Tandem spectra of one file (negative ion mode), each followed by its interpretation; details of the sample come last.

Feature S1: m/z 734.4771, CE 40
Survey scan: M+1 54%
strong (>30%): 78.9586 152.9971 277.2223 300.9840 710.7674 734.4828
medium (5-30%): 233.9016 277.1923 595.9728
Best ion formula, uncertain: C41H69NO8P-. Observed at 9.9 min.

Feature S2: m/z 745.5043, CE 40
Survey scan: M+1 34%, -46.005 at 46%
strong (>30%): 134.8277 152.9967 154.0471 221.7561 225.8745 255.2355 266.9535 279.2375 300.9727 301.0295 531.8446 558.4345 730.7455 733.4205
The ion is C40H74O10P-. A better scan would help confirm this. Observed at 9.9 min.

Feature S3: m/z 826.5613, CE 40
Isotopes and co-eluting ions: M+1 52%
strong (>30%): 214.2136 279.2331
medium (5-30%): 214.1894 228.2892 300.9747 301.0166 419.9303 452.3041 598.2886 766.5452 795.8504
Best ion formula, uncertain: C45H81NO10P-. Observed at 9.9 min.

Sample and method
Source: Triticum aestivum
MS platform: Thermo Q Exactive HF-X Orbitrap
Material: grain
Strain: Zhoumai 22
Extract: 80% methanol
Method: negative polarity, C18
Sample: cultivar: ZM22; sample source: wheat grains
Project: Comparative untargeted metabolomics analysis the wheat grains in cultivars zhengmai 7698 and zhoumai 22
